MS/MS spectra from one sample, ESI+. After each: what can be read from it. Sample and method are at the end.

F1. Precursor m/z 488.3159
488.3165|1000 [precursor]
321.2586|11
265.2709|62
264.2682|176 [C18H34N+]
252.2689|13 [C17H34N+]
165.0911|12 [C10H13O2+]
132.1019|21 [C6H14NO2+]
126.0217|11 [C2H8NO3S+]
124.0388|17 [C6H6NO2+]
121.1016|11 [C9H13+]
95.0855|22 [C7H11+]
86.0966|12 [C5H12N+]
81.0700|20 [C6H9+]
69.0702|12 [C5H9+]
Annotation?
Likely formula C27H47NO3S ([M+Na]+, ion C27H47NNaO3S+). Class: Steroids and steroid derivatives. Another ion of the same compound would help confirm this. tR 6.0 min.

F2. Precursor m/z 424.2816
424.2808|156 [precursor]
406.2705|203 [C20H41NO5P+ loss of H2O]
270.2791|475 [C17H36NO+ loss of C3H7O5P]
252.2683|1000 [C17H34N+ loss of C3H9O6P]
149.0960|302 [C10H13O+]
145.1010|105 [C11H13+]
133.1009|104 [C10H13+]
121.1012|139 [C9H13+]
119.0854|106 [C9H11+]
109.1012|136 [C8H13+]
107.0858|144 [C8H11+]
95.0855|235 [C7H11+]
84.0809|116 [C5H10N+]
81.0699|133 [C6H9+]
Annotation?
A weak lead: LPE O-15:1, C20H42NO6P, [M+H]+. This scan alone may not settle the call. tR 6.0 min.

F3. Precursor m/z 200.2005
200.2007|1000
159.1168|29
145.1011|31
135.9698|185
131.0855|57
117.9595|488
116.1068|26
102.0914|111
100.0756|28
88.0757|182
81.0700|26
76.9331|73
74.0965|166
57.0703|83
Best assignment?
Likely formula C12H25NO ([M+H]+, ion C12H26NO+). tR 6.0 min.

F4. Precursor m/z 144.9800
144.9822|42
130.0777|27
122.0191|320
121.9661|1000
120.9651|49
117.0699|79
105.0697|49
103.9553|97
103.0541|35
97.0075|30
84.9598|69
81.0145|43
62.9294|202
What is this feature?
Likely inorganic or metal-containing ion. tR 6.0 min.

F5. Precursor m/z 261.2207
261.2210|1000 [precursor]
243.2108|632 [C18H27+ loss of H2O]
215.1803|242 [C16H23+ loss of C2H6O]
161.1323|328 [C12H17+ loss of C6H12O]
135.1167|316 [C10H15+ loss of C8H14O]
133.1012|268 [C10H13+ loss of C8H16O]
131.0855|238 [C10H11+ loss of C8H18O]
121.1011|383 [C9H13+ loss of C9H16O]
119.0855|271 [C9H11+ loss of C9H18O]
107.0854|298 [C8H11+ loss of C10H18O]
105.0700|268 [C8H9+ loss of C10H20O]
95.0855|563 [C7H11+ loss of C11H18O]
93.0698|455 [C7H9+ loss of C11H20O]
81.0700|286 [C6H9+ loss of C12H20O]
Identity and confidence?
A weak lead: FA 18:3, C18H30O2, [M+H-H2O]+. tR 6.1 min.

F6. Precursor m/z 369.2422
369.2422|1000 [precursor]
351.2292|39
268.1821|40 [C19H24O+•]
241.1581|43 [C17H21O+ loss of C7H12O2]
197.1318|38 [C15H17+ loss of C9H16O3]
195.1170|77 [C15H15+ loss of C9H18O3]
183.1165|39 [C14H15+ loss of C10H18O3]
173.0964|51 [C12H13O+ loss of C12H20O2]
159.0764|118
157.1011|41 [C12H13+]
155.0854|34 [C12H11+]
133.1011|32 [C10H13+]
97.0647|57 [C6H9O+]
81.0699|40 [C6H9+]
What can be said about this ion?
Ion formula C24H33O3+; adduct and structure open. Class: Steroids and steroid derivatives. tR 6.1 min.

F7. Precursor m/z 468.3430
468.3450|86 [precursor]
184.0732|136 [C5H15NO4P+]
124.9997|60 [C2H6O4P+]
105.1105|22
104.1069|1000 [C5H14NO+]
86.0965|124 [C5H12N+]
60.0812|41 [C3H10N+]
Best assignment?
Likely the lipid LPC O-15:0 (C23H50NO6P, [M+H]+). tR 6.1 min.

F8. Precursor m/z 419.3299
419.3299|1000 [precursor]
201.1637|333 [C15H21+]
199.1481|337 [C15H19+]
173.1326|292 [C13H17+]
159.1169|344 [C12H15+]
147.1167|272 [C11H15+]
145.1012|289 [C11H13+]
133.1012|418 [C10H13+]
121.1010|300 [C9H13+]
119.0857|317 [C9H11+]
109.1011|346 [C8H13+]
107.0854|264 [C8H11+]
95.0855|551 [C7H11+]
81.0699|304 [C6H9+]
What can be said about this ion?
Best ion formula, uncertain: C30H43O+. tR 6.1 min.

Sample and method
Sample origin: Homo sapiens
MS platform: Q Exactive
Preparation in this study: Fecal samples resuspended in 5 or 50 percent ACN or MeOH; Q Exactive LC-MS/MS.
Material: feces
Extract: 50% methanol
Project: Fecal characterization test dataset
